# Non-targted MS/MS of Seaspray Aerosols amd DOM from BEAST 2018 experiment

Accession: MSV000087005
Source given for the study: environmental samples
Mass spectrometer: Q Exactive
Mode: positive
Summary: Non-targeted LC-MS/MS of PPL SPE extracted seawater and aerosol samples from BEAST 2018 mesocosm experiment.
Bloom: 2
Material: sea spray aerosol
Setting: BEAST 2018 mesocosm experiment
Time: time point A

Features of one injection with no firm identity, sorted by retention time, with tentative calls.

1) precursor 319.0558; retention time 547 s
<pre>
94.062 : 2 C4H9NNa+
95.070 : 2
100.075 : 22 C5H10NO+
116.052 : 2 C5H10NS+
154.029 : 4 C5H9NNaOS+
155.037 : 4
187.008 : 36
188.016 : 7 C5H11NNaOS2+
255.112 : 9 C10H20N2NaO2S+ (S2 lost)
319.056 : 100 C10H20N2NaO2S3+ (precursor)
</pre>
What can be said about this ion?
C10H20N2NaO2S3+; most likely C10H20N2O2S3 as [M+Na]+. No structure assigned. Estimated probability 0.80.
Ranked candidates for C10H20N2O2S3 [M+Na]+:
CCN(CC)C(=O)SSSC(=O)N(CC)CC (in silico): 0.20
something else: 0.80

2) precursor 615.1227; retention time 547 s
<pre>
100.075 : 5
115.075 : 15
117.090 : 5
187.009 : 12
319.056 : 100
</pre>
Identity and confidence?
Low-mass fragments fit 117.090 C6H13O2+, 115.075 C6H11O2+, 100.075 C5H10NO+.

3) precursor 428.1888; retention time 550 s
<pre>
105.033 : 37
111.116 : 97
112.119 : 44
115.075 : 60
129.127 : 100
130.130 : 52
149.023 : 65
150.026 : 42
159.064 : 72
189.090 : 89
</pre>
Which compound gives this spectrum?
Tentative formulas, best first: C20H30NO9+ (70% of fragment height). Low-mass fragments fit 159.064 C7H11O4+, 129.127 C8H17O+, 115.075 C6H11O2+, 111.116 C8H15+.

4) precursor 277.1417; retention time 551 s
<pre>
83.085 : 5 C6H11+
95.085 : 4 C7H11+
111.116 : 46 C8H15+
123.116 : 4 C9H15+
129.127 : 20 C8H17O+
133.100 : 4 C10H13+
149.022 : 95 C8H5O3+
219.112 : 100
259.204 : 4
</pre>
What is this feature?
Composition C16H21O4+; not identified further. Estimated probability 0.99.
Ranked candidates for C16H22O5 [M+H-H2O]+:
Mono(2-ethyl-5-hydroxyhexyl)phthalate, CCC(CCC(C)O)COC(=O)c1ccccc1C(=O)O: 0.18
something else: 0.82

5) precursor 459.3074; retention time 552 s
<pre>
81.070 : 47 C6H9+
93.069 : 43 C7H9+
95.085 : 51 C7H11+
107.085 : 45 C8H11+
145.100 : 51 C11H13+
225.126 : 76 C16H17O+
243.137 : 46 C16H19O2+
413.302 : 47 C27H41O3+ (CH2O2 lost)
423.285 : 100
441.293 : 58
</pre>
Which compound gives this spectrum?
Composition C28H43O5+; not identified further. Estimated probability 0.99.

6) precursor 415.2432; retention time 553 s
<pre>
83.085 : 36 C6H11+
98.984 : 31 H4O4P+
101.096 : 43 C6H13O+
109.101 : 23 C8H13+
124.999 : 49 C2H6O4P+
143.010 : 32 C2H8O5P+
199.072 : 100 C6H16O5P+
243.098 : 21 C8H20O6P+
299.160 : 36 C12H28O6P+
415.243 : 28 C18H40O8P+ (precursor)
</pre>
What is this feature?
Likely bis(2-butoxyethyl) 2-(3-hydroxybutoxy)ethyl phosphate, CCCCOCCOP(=O)(OCCOCCCC)OCCOCCC(C)O or a close isomer (C18H39O8P, [M+H]+). Likely class: Organic phosphoric acids and derivatives. Estimated probability 0.79.

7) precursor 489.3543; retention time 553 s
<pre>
81.070 : 52 C6H9+
83.085 : 44 C6H11+
95.085 : 56 C7H11+
97.101 : 46 C7H13+
107.085 : 52 C8H11+
109.101 : 52 C8H13+
121.100 : 43 C9H13+
287.163 : 36
453.337 : 100
471.350 : 74
</pre>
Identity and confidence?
Composition C30H49O5+; not identified further. Estimated probability 1.00.

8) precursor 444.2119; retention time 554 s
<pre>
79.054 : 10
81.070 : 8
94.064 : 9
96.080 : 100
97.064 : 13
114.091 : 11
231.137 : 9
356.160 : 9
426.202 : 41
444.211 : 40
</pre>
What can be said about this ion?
Tentative formulas, best first: C21H35NO7P+ (100% of fragment height). The first would be C21H34NO7P as [M+H]+. Assuming C21H35NO7P+: main product ions: 426.202 C21H33NO6P+, 356.160 C17H27NO5P+, 231.137 C15H19O2+, 114.091 C6H12NO+, 97.064 C6H9O+, 96.080 C6H10N+, 94.064 C6H8N+, 81.070 C6H9+, 79.054 C6H7+. Neutral losses: H2O to 426.202.

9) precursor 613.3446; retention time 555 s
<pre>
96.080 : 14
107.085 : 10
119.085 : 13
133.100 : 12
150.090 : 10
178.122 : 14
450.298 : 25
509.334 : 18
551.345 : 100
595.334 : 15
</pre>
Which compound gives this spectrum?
Tentative formulas, best first: C34H49N2O8+ (100% of fragment height). The first would be C34H48N2O8 as [M+H]+. Assuming C34H49N2O8+: peaks explained: 595.334 C34H47N2O7+, 551.345 C33H47N2O5+, 509.334 C31H45N2O4+, 450.298 C29H40NO3+, 178.122 C11H16NO+, 150.090 C9H12NO+, 133.100 C10H13+, 119.085 C9H11+, 107.085 C8H11+, 96.080 C6H10N+. Neutral losses: H2O to 595.334.

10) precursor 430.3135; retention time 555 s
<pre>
83.085 : 41 C6H11+
89.059 : 100
121.064 : 33 C8H9O+
125.132 : 82 C9H17+
133.064 : 30 C9H9O+
133.085 : 33
147.079 : 28 C10H11O+
161.095 : 24 C11H13O+
271.152 : 84 C14H23O5+
395.277 : 43 C23H39O5+ (H2O + NH3 lost)
</pre>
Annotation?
C23H44NO6+; most likely C23H40O6 as [M+NH4]+. No structure assigned. This scan alone may not settle the call. Estimated probability 0.92.

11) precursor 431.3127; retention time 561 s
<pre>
81.070 : 43 C6H9+
95.085 : 38 C7H11+
107.085 : 28 C8H11+
109.100 : 47 C8H13+
111.116 : 30 C8H15+
175.014 : 100
303.082 : 58
303.230 : 28 C20H31O2+
413.303 : 43 C27H41O3+ (H2O lost)
431.309 : 83 C27H43O4+ (precursor)
</pre>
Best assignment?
Tentative composition C27H43O4+. Estimated probability 0.79.

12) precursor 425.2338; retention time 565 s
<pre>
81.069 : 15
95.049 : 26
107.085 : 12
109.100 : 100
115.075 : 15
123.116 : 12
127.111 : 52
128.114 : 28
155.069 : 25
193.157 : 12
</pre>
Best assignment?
Low-mass fragments fit 155.069 C8H11O3+, 127.111 C8H15O+, 123.116 C9H15+, 115.075 C6H11O2+, 109.100 C8H13+, 107.085 C8H11+, 95.049 C6H7O+, 81.069 C6H9+.

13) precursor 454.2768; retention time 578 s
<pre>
81.070 : 9 C6H9+
83.085 : 14 C6H11+
97.101 : 39 C7H13+
107.085 : 12 C8H11+
111.116 : 44 C8H15+
125.095 : 97 C8H13O+
129.126 : 55 C8H17O+
143.106 : 100 C8H15O2+
149.022 : 52 C8H5O3+
167.033 : 11 C8H7O4+
</pre>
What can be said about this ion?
C24H40NO7+; most likely C24H36O7 as [M+NH4]+. No structure assigned. Estimated probability 0.79.

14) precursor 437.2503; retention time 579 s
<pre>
83.085 : 34 C6H11+
95.085 : 28 C7H11+
97.101 : 69 C7H13+
107.085 : 31 C8H11+
111.116 : 51 C8H15+
121.100 : 27 C9H13+
125.095 : 100 C8H13O+
129.127 : 48 C8H17O+
143.106 : 99 C8H15O2+
149.022 : 69 C8H5O3+
</pre>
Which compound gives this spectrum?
C24H37O7+; most likely C24H36O7 as [M+H]+. No structure assigned. Estimated probability 0.90.

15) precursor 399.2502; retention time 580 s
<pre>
81.069 : 42 C6H9+
95.085 : 53 C7H11+
109.100 : 50 C8H13+
119.085 : 38 C9H11+
121.100 : 38 C9H13+
145.100 : 48 C11H13+
151.074 : 40 C9H11O2+
173.095 : 43 C12H13O+
201.126 : 46 C14H17O+
381.239 : 100
</pre>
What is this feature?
Composition C25H35O4+; not identified further. Estimated probability 1.00.
Ranked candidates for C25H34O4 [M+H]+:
CC(=CC=CC(C)CCC=C(C)CC1OC(=O)C(C)=C1O)CCCc1ccoc1: 0.15
something else: 0.85
